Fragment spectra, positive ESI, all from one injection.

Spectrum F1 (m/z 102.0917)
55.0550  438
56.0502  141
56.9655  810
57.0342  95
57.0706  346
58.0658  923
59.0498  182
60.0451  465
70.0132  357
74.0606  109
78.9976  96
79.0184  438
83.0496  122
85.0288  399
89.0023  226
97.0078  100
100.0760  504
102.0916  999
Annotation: Composition C5H12NO+; not identified further. Retention time: 48 s.

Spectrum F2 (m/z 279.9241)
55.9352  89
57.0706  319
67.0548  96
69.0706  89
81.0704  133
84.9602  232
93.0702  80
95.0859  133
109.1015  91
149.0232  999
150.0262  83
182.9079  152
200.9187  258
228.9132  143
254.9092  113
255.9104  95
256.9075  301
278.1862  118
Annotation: Unassigned. Retention time: 47 s.

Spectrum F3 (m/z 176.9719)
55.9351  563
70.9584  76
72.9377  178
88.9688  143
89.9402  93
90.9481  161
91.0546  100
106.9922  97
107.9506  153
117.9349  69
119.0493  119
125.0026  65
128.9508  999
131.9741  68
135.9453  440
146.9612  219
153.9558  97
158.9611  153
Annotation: Reads as inorganic or metal-containing ion. (p = 0.80). Retention time: 38 s.

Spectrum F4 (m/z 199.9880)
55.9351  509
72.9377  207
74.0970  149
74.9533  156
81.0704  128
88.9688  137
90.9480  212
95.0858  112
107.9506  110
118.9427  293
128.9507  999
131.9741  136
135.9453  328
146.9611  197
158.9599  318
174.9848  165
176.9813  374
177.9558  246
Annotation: Reads as inorganic or metal-containing ion. (p = 0.80). Retention time: 40 s.

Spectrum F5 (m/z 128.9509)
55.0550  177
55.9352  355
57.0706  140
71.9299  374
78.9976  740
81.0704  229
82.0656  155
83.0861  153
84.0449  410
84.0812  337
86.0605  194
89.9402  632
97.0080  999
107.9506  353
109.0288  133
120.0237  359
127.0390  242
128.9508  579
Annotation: Unassigned. Retention time: 42 s.

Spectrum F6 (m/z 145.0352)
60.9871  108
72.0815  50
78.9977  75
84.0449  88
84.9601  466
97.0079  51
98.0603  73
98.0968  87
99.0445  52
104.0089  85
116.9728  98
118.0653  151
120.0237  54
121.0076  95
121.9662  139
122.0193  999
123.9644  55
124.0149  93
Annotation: Unassigned. Retention time: 48 s.

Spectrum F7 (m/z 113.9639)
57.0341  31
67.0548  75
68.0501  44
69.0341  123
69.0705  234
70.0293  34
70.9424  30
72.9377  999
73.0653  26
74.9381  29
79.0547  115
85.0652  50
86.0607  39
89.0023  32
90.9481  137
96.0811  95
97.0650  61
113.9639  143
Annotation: Unknown. Retention time: 46 s.

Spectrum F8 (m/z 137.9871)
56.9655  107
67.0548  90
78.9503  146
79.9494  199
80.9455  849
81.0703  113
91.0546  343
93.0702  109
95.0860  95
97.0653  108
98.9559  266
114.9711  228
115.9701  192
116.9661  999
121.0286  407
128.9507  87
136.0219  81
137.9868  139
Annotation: Reads as inorganic or metal-containing ion. This scan alone may not settle the call. (p = 0.78). Retention time: 39 s.

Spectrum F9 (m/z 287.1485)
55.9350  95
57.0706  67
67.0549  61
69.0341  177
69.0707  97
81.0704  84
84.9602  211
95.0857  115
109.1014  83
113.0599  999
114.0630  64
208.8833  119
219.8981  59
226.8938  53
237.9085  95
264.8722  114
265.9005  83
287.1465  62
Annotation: Tentatively C=C(C)C(=O)OCCOCCOCCOC(=O)C(=C)C (C14H22O6, [M+H]+). (p = 0.68). Retention time: 44 s.
Peak formulas, by exact mass: 57.0706 C4H9+; 67.0549 C5H7+; 69.0341 C4H5O+; 69.0707 C5H9+; 81.0704 C6H9+; 95.0857 C7H11+; 109.1014 C8H13+; 113.0599 C6H9O2+; 287.1465 C14H23O6+ precursor
Structure candidates for C14H22O6 [M+H]+, most likely first: C=C(C)C(=O)OCCOCCOCCOC(=O)C(=C)C (0.68); something else (0.32)

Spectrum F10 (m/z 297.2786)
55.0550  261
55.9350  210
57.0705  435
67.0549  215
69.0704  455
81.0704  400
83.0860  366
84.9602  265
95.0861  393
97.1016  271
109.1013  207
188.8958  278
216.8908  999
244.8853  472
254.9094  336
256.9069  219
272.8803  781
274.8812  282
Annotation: Composition C19H37O2+; not identified further. Some main peaks are unassigned, so the spectrum may be mixed. Retention time: 48 s.

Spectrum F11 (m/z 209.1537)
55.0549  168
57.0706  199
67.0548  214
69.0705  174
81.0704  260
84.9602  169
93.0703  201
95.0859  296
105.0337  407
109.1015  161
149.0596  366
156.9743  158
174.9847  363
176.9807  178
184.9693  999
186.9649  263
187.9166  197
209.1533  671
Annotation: Composition C13H21O2+; not identified further. This scan alone may not settle the call. Retention time: 39 s.

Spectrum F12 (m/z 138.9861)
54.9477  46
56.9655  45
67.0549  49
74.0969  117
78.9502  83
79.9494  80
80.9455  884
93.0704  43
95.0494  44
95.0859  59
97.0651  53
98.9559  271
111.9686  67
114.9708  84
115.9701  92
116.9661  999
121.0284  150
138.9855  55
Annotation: Reads as inorganic or metal-containing ion. (p = 0.80). Retention time: 41 s.

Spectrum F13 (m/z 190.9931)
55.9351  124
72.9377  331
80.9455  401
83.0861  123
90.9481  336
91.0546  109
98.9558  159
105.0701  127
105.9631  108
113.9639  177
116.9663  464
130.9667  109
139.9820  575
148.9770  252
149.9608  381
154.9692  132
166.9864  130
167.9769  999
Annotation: Reads as inorganic or metal-containing ion. (p = 0.80). Retention time: 40 s.

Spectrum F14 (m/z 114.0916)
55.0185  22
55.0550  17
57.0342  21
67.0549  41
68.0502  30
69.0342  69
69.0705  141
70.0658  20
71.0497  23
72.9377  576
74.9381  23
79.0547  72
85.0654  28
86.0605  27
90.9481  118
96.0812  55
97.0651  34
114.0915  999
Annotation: Ion formula probably C6H12NO+. Retention time: 43 s.

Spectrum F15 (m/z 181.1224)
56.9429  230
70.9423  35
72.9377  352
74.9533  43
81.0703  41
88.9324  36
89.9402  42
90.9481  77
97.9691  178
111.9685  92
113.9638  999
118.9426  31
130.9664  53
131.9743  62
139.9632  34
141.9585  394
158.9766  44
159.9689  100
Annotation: Ion formula probably C11H17O2+. The call may need more than this one scan. Some main peaks are unassigned, so the spectrum may be mixed. Retention time: 46 s.

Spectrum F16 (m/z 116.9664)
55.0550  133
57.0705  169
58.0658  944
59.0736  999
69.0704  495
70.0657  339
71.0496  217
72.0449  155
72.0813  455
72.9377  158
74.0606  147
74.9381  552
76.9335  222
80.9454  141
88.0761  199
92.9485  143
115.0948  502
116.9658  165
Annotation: Neutral losses: 2 H2O to 80.9454. Retention time: 43 s.

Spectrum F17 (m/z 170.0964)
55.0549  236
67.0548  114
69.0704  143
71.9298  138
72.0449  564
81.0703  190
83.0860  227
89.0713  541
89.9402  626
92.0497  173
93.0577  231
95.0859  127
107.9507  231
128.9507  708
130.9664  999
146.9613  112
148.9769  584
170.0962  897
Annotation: Ion formula probably C12H12N+. Some main peaks are unassigned, so the spectrum may be mixed. Retention time: 38 s.

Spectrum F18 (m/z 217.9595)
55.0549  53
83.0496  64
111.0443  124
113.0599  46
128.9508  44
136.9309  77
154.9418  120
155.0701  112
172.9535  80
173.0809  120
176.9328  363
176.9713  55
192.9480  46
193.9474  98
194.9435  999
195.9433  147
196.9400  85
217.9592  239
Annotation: Reads as inorganic or metal-containing ion. (p = 0.80). Retention time: 39 s.

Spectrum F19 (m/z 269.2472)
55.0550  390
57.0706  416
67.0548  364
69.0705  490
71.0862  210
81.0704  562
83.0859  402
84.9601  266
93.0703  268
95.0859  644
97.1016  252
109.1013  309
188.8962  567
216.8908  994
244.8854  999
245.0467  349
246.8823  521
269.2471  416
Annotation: Composition C17H33O2+; not identified further. (p = 0.92). Retention time: 41 s.
Peak formulas, by exact mass: 55.0550 C4H7+; 57.0706 C4H9+; 67.0548 C5H7+; 69.0705 C5H9+; 71.0862 C5H11+; 81.0704 C6H9+; 83.0859 C6H11+; 93.0703 C7H9+; 95.0859 C7H11+; 97.1016 C7H13+; 109.1013 C8H13+; 269.2471 C17H33O2+ precursor

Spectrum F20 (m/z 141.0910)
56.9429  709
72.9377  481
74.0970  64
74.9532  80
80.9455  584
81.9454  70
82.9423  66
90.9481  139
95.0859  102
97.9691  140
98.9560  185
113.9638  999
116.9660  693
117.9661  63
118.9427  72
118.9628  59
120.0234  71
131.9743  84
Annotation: Reads as inorganic or metal-containing ion. (p = 0.80). Retention time: 39 s.

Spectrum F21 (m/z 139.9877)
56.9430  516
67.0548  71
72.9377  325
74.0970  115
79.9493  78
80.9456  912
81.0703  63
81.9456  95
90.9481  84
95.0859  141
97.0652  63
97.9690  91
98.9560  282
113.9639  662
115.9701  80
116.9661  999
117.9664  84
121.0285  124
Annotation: Reads as inorganic or metal-containing ion. (p = 0.80). Retention time: 44 s.

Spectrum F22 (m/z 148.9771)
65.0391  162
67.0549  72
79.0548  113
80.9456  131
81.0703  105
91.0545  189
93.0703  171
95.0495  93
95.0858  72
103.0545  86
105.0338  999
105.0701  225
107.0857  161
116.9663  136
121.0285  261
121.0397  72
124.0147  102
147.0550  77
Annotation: No confident match or formula. Retention time: 47 s.

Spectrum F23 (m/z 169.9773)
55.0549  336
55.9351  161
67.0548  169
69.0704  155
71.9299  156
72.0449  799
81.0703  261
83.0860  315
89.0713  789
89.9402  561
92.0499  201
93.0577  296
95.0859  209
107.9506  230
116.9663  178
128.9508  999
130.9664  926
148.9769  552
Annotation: Reads as inorganic or metal-containing ion. (p = 0.80). Retention time: 37 s.

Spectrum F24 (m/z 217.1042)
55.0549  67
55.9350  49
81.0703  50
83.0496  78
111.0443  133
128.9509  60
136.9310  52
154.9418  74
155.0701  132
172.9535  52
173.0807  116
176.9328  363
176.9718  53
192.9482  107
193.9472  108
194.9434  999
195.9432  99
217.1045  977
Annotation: Ion formula probably C8H18NaO5+. The call may need more than this one scan. Some main peaks are unassigned, so the spectrum may be mixed. Retention time: 40 s.

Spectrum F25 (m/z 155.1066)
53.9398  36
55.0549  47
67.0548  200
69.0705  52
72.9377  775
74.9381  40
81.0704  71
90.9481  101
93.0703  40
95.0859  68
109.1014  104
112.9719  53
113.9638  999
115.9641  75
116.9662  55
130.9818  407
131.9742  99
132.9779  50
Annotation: C9H15O2+; most likely C9H14O2 as [M+H]+. No structure assigned. Some main peaks are unassigned, so the spectrum may be mixed. Retention time: 37 s.

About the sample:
Organism: Mus musculus
Instrument: Q Exactive
Study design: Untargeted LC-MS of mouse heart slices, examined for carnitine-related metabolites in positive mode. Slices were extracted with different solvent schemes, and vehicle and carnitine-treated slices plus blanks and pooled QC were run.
Run type: standard
Method: C8 column, positive mode, Q Exactive
Data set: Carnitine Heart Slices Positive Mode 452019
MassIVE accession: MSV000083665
